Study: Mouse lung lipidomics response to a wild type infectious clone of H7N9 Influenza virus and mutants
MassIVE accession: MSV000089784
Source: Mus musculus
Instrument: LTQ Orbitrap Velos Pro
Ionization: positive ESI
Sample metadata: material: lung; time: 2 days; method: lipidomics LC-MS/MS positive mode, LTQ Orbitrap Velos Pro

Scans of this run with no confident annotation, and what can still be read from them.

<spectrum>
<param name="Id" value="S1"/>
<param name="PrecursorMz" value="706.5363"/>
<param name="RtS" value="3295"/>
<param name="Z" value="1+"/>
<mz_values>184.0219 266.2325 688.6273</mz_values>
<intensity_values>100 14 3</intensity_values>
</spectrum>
Tentative composition C38H77NO8P+. A better scan would help confirm this.

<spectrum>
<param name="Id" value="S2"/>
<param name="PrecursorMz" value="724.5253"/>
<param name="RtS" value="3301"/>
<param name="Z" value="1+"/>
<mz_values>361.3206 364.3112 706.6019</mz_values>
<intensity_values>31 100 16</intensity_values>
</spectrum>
Ion formula C41H75NO7P+; adduct and structure open. A better scan would help confirm this.

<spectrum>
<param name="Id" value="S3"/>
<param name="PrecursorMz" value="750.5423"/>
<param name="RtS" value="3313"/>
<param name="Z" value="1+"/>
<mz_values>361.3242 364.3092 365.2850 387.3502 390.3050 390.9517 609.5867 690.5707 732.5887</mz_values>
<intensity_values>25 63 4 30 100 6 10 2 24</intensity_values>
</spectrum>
Ion formula C43H77NO7P+; adduct and structure open. A better scan would help confirm this.

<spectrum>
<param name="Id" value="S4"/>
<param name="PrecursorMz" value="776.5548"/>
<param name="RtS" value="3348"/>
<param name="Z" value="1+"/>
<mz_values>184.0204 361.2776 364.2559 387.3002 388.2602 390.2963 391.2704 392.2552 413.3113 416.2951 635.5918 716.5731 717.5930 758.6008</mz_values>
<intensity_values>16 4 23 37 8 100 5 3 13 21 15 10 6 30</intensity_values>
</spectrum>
Tentative composition C45H79NO7P+. A better scan would help confirm this.

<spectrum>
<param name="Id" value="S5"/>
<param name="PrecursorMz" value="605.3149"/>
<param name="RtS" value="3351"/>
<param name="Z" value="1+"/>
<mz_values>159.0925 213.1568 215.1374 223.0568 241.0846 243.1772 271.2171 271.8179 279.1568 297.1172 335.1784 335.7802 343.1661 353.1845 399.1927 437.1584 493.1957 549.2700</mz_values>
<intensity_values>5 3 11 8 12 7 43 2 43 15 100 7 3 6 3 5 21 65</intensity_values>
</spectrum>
Likely Bis (2,4-di-tert-butylphenyl) pentaerythritol diphosphite, CC(C)(C)c1ccc(OP2OCC3(CO2)COP(Oc2ccc(C(C)(C)C)cc2C(C)(C)C)OC3)c(C(C)(C)C)c1 (C33H50O6P2, [M+H]+). A better scan would help confirm this.
Structure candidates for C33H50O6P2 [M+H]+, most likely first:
  73% Bis (2,4-di-tert-butylphenyl) pentaerythritol diphosphite, CC(C)(C)c1ccc(OP2OCC3(CO2)COP(Oc2ccc(C(C)(C)C)cc2C(C)(C)C)OC3)c(C(C)(C)C)c1
  27% something else

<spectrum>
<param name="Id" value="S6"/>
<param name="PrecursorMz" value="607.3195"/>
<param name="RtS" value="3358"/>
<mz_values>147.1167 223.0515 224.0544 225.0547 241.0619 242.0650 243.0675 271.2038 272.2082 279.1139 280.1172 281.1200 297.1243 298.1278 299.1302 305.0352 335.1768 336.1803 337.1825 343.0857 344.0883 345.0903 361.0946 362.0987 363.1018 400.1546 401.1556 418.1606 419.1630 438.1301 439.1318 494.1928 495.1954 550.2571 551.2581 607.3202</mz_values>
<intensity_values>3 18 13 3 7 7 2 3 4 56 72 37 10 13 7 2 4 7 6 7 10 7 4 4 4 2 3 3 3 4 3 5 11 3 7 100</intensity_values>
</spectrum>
Tentative composition C33H51O6P2+. What was isolated is the M+2 isotope of that ion.

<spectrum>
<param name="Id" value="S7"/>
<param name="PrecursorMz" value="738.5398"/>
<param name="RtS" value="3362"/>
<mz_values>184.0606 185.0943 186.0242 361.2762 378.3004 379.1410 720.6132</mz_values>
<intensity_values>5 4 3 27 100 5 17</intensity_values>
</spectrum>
Ion C42H77NO7P+, likely [M+H]+ of C42H76NO7P; structure open. A better scan would help confirm this.

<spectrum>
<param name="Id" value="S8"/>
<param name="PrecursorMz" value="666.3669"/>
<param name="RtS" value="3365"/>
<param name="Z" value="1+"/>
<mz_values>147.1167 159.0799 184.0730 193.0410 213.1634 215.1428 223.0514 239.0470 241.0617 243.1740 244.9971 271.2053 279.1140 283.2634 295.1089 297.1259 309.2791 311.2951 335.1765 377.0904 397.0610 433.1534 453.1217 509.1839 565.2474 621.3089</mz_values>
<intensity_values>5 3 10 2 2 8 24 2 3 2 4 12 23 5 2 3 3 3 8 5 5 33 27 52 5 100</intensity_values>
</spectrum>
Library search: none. Tentative formulas, best first: C35H58NO7P2+ (100% of fragment height). Losses from the precursor: C2H7N to 621.3089. Fragments with one fitting formula: 147.1167 C11H15+.

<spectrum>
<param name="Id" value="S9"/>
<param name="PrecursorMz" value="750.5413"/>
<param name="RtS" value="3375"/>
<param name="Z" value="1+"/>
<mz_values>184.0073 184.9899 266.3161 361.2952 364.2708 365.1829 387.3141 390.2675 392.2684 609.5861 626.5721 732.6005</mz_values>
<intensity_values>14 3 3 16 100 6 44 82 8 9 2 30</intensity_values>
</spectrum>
Tentative composition C43H77NO7P+. A better scan would help confirm this.

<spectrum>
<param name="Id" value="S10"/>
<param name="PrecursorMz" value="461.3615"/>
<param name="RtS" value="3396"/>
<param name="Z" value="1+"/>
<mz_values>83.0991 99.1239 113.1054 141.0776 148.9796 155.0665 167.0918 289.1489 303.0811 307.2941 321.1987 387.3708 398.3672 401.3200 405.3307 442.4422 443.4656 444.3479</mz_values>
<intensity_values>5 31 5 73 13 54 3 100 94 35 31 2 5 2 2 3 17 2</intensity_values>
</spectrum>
Ion formula C29H49O4+; adduct and structure open. A better scan would help confirm this. Much of the strong signal is not assigned to this ion.

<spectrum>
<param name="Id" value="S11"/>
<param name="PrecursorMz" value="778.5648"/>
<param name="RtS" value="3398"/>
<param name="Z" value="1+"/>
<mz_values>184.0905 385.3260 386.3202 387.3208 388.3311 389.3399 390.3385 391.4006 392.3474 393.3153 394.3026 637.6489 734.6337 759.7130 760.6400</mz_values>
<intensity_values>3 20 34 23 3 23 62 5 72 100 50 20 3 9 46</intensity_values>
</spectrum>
Tentative composition C45H79NO7P+. What was isolated is the M+2 isotope of that ion.

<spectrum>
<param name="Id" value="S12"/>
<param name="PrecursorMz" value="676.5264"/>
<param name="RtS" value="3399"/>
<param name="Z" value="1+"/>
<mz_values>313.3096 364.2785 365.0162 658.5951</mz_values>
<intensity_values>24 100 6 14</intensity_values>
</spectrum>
Ion formula C37H75NO7P+; adduct and structure open. A better scan would help confirm this.

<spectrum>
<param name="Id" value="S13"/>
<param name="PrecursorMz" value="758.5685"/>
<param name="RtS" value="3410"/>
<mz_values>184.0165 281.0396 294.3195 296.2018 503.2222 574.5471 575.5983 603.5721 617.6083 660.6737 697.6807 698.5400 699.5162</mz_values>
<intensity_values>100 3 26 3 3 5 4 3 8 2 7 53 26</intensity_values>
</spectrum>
Tentative composition C42H81NO8P+. A better scan would help confirm this.

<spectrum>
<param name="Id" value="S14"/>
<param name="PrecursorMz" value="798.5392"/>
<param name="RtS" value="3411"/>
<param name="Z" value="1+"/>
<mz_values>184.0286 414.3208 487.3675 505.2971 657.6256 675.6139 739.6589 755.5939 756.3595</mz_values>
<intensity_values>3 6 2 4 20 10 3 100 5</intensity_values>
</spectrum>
Ion formula C45H78NNaO7P+; adduct and structure open. A better scan would help confirm this. Much of the strong signal is not assigned to this ion.

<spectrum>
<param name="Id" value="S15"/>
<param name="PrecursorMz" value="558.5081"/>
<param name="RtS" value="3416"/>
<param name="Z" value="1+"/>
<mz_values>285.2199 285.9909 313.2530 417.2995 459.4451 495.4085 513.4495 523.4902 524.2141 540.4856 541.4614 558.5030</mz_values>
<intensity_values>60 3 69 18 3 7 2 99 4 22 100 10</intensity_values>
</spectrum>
Tentative composition C33H68NO5+. A better scan would help confirm this. Much of the strong signal is not assigned to this ion.

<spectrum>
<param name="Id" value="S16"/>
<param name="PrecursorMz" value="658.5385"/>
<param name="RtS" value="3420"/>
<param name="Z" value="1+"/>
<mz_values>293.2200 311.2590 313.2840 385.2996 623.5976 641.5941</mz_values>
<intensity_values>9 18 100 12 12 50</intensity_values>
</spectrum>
Ion formula C41H72NO5+; adduct and structure open. A better scan would help confirm this. Much of the strong signal is not assigned to this ion.
